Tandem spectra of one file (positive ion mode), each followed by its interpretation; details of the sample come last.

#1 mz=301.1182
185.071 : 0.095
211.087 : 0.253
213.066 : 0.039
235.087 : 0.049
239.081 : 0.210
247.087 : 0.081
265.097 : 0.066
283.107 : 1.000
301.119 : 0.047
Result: Tentatively 3,4,5-trihydroxy-1-(9H-pyrido[3,4-b]indol-1-yl)pentan-1-one, O=C(CC(O)C(O)CO)c1nccc2c1[nH]c1ccccc12 (C16H16N2O4, [M+H]+). Eluted at 1.5 min.
Chance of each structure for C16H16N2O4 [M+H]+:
  3,4,5-trihydroxy-1-(9H-pyrido[3,4-b]indol-1-yl)pentan-1-one, O=C(CC(O)C(O)CO)c1nccc2c1[nH]c1ccccc12: 0.64
  3,4,5-trihydroxy-2-(9H-pyrido[3,4-b]indol-1-yl)pentanal, O=CC(c1nccc2c1[nH]c1ccccc12)C(O)C(O)CO: 0.03
  not listed: 0.33
Annotated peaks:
  185.071: C11H9N2O+
  211.087: C13H11N2O+
  235.087: C15H11N2O+
  239.081: C14H11N2O2+
  247.087: C16H11N2O+
  265.097: C16H13N2O2+
  283.107: C16H15N2O3+
  301.119: precursor

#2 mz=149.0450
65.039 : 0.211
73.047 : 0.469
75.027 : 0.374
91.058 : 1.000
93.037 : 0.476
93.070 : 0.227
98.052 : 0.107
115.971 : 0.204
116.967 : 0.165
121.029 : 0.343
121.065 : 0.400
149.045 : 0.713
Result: No confident match or formula. Eluted at 1.5 min.

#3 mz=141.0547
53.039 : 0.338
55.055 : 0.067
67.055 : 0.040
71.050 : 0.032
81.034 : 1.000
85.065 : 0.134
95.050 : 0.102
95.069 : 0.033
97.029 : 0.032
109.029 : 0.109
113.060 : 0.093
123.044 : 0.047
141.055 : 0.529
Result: C7H9O3+; most likely C7H8O3 as [M+H]+. No structure assigned. Eluted at 1.5 min.
Chance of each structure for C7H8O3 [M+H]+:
  COCc1ccc(C=O)o1: 0.15
  4-methoxycyclohex-4-ene-1,2-dione, COC1=CCC(=O)C(=O)C1: 0.04
  4-methoxycyclohex-4-ene-1,3-dione, COC1=CCC(=O)CC1=O: 0.03
  not listed: 0.78
Annotated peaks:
  53.039: C4H5+
  55.055: C4H7+
  81.034: C5H5O+
  85.065: C5H9O+
  95.050: C6H7O+
  109.029: C6H5O2+
  113.060: C6H9O2+
  123.044: C7H7O2+
  141.055: precursor

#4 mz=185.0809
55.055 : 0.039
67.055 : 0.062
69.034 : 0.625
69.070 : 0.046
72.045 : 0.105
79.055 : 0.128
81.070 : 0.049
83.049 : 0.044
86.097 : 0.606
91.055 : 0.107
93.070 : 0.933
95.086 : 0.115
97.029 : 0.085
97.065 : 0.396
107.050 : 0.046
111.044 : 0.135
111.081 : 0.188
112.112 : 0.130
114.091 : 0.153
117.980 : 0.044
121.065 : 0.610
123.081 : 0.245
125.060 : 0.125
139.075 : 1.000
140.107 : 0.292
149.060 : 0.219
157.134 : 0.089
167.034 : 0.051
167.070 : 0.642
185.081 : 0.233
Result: Precursor loses H2O to 167.070, 2 H2O to 149.060, CH2O2 to 139.075, CH2O2 + H2O to 121.065. Small ions: 125.060 C7H9O2+, 123.081 C8H11O+, 121.065 C8H9O+, 111.081 C7H11O+, 111.044 C6H7O2+, 97.065 C6H9O+, 97.029 C5H5O2+, 95.086 C7H11+, 93.070 C7H9+, 91.055 C7H7+, 79.055 C6H7+, 69.034 C4H5O+. Eluted at 1.5 min.

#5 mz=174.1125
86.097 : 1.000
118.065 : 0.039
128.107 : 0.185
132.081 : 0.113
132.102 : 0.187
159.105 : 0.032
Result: [M+H]+ of C8H15NO3; a weak lead is N-acetyl-l-leucine, CC(=O)NC(CC(C)C)C(=O)O or something close to it. Class: Carboxylic acids and derivatives. Eluted at 1.5 min.
Chance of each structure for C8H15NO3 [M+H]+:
  N-acetyl-l-leucine, CC(=O)NC(CC(C)C)C(=O)O: 0.62
  N-Acetyl-allo-isoleucine, CCC(C)C(NC(C)=O)C(=O)O: 0.06
  N-acetyl-d-norleucine, CCCCC(NC(C)=O)C(=O)O: 0.06
  not listed: 0.26
Annotated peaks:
  86.097: C5H12N+
  128.107: C7H14NO+
  132.102: C6H14NO2+

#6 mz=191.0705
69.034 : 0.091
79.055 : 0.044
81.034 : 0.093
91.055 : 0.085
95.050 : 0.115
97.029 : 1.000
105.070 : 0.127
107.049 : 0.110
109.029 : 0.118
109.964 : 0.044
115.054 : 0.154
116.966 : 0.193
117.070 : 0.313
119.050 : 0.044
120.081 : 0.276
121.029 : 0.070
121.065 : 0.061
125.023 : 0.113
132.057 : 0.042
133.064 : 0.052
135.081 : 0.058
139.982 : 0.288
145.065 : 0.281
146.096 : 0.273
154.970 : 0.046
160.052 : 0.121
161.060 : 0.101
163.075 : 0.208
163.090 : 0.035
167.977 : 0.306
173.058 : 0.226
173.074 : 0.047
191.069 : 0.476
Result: Precursor loses CO to 163.075, CH2O2 to 145.065, C2H2O3 to 117.070, C3H2O3 to 105.070. Small ions: 135.081 C9H11O+, 125.023 C6H5O3+, 121.065 C8H9O+, 117.070 C9H9+, 115.054 C9H7+, 109.029 C6H5O2+, 107.049 C7H7O+, 105.070 C8H9+, 97.029 C5H5O2+, 95.050 C6H7O+, 91.055 C7H7+, 81.034 C5H5O+, 69.034 C4H5O+. Eluted at 1.5 min.

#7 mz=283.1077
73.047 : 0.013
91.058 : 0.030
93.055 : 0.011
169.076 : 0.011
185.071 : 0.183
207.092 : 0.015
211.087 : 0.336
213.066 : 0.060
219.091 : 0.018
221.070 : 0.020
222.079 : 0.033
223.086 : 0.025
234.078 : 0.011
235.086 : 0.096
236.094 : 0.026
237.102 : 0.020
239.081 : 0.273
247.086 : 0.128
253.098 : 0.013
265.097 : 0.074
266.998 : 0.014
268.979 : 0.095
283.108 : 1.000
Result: C16H15N2O3+; most likely C16H14N2O3 as [M+H]+. No structure assigned. Eluted at 1.5 min.
Annotated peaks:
  185.071: C11H9N2O+
  207.092: C14H11N2+
  211.087: C13H11N2O+
  213.066: C12H9N2O2+
  219.091: C15H11N2+
  223.086: C14H11N2O+
  235.086: C15H11N2O+
  239.081: C14H11N2O2+
  247.086: C16H11N2O+
  265.097: C16H13N2O2+
  283.108: precursor

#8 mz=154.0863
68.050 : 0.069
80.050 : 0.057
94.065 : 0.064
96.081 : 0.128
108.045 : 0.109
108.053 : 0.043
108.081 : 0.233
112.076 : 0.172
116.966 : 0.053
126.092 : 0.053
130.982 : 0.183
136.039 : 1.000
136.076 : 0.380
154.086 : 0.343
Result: C8H12NO2+; most likely C8H11NO2 as [M+H]+. No structure assigned. Eluted at 1.5 min.

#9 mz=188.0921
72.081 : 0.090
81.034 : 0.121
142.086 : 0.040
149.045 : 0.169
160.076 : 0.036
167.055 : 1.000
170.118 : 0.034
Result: Likely siloxane background ion. Eluted at 1.6 min.

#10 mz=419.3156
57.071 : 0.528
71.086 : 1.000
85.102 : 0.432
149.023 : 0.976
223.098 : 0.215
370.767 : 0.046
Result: C26H43O4+; most likely C26H42O4 as [M+H]+. No structure assigned. Class: Benzene and substituted derivatives. Eluted at 1.6 min.
Chance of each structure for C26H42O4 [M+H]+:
  Diisononyl phthalate, CC(C)CCCCCCOC(=O)c1ccccc1C(=O)OCCCCCCC(C)C: 0.30
  Bis(3,5,5-trimethylhexyl) phthalate, CC(CCOC(=O)c1ccccc1C(=O)OCCC(C)CC(C)(C)C)CC(C)(C)C: 0.05
  bis(2,4-dimethylheptyl) benzene-1,2-dicarboxylate, CCCC(C)CC(C)COC(=O)c1ccccc1C(=O)OCC(C)CC(C)CCC: 0.03
  not listed: 0.62
Annotated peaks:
  57.071: C4H9+
  71.086: C5H11+
  85.102: C6H13+
  149.023: C8H5O3+

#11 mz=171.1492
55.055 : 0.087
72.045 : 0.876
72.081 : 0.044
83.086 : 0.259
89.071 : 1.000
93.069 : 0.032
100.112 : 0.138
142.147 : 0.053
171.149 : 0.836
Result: C9H19N2O+; most likely C9H18N2O as [M+H]+. No structure assigned. Eluted at 1.6 min.
Chance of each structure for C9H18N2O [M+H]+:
  3-Cyclohexyl-1,1-dimethylurea, CN(C)C(=O)NC1CCCCC1: 0.28
  not listed: 0.72
Annotated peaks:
  55.055: C4H7+
  72.045: C3H6NO+
  72.081: C4H10N+
  83.086: C6H11+
  89.071: C3H9N2O+
  100.112: C6H14N+
  171.149: precursor

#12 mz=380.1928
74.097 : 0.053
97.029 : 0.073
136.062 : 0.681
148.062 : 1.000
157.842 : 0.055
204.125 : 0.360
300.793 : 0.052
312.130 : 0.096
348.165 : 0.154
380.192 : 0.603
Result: C17H26N5O5+; most likely C17H25N5O5 as [M+H]+. No structure assigned. Eluted at 1.6 min.
Annotated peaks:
  74.097: C4H12N+
  97.029: C5H5O2+
  136.062: C5H6N5+
  148.062: C6H6N5+
  204.125: C10H14N5+
  312.130: C12H18N5O5+
  380.192: precursor

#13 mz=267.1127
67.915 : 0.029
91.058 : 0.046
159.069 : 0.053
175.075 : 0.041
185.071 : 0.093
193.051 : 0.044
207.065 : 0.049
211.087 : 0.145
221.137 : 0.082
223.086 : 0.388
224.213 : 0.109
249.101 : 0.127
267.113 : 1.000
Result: The ion is C16H15N2O2+. This scan alone may not settle the call. Eluted at 1.6 min.
Annotated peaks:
  159.069: C10H9NO+•
  175.075: C11H11O2+
  185.071: C11H9N2O+
  211.087: C13H11N2O+
  223.086: C14H11N2O+
  267.113: precursor

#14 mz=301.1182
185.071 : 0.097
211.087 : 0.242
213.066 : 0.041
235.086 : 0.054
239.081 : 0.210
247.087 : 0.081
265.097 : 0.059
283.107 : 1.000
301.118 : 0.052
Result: Tentatively 3,4,5-trihydroxy-1-(9H-pyrido[3,4-b]indol-1-yl)pentan-1-one, O=C(CC(O)C(O)CO)c1nccc2c1[nH]c1ccccc12 (C16H16N2O4, [M+H]+). Eluted at 1.6 min.
Chance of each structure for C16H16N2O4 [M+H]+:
  3,4,5-trihydroxy-1-(9H-pyrido[3,4-b]indol-1-yl)pentan-1-one, O=C(CC(O)C(O)CO)c1nccc2c1[nH]c1ccccc12: 0.64
  3,4,5-trihydroxy-2-(9H-pyrido[3,4-b]indol-1-yl)pentanal, O=CC(c1nccc2c1[nH]c1ccccc12)C(O)C(O)CO: 0.03
  not listed: 0.33
Annotated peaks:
  185.071: C11H9N2O+
  211.087: C13H11N2O+
  213.066: C12H9N2O2+
  235.086: C15H11N2O+
  239.081: C14H11N2O2+
  247.087: C16H11N2O+
  265.097: C16H13N2O2+
  283.107: C16H15N2O3+
  301.118: precursor

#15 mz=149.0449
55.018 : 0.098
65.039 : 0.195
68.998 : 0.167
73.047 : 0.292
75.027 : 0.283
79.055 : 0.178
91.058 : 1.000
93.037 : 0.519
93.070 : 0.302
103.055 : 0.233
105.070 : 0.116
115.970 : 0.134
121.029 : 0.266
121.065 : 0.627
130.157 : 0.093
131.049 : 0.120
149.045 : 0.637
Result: Small ions: 79.055 C6H7+, 55.018 C3H3O+. Eluted at 1.6 min.

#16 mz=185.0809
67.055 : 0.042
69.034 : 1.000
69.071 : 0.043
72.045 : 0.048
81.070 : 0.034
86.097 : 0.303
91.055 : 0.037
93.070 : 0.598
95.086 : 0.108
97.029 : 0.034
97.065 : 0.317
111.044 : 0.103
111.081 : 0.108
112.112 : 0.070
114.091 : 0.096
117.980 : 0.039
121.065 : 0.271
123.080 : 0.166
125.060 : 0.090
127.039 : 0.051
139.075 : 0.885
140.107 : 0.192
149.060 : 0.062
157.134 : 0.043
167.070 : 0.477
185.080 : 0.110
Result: Precursor loses H2O to 167.070, CH2O2 to 139.075, CH2O2 + H2O to 121.065, C2H2O3 to 111.081. Small ions: 127.039 C6H7O3+, 125.060 C7H9O2+, 121.065 C8H9O+, 111.081 C7H11O+, 111.044 C6H7O2+, 97.065 C6H9O+, 95.086 C7H11+, 93.070 C7H9+, 69.034 C4H5O+. Eluted at 1.6 min.

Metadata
Organisms in the study include: Botrytis cinerea, Bacillus subtilis
Instrument: Q Exactive HF
Run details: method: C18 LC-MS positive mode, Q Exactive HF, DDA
Data set: Botrytis-Bacillus - Interaction
Keywords: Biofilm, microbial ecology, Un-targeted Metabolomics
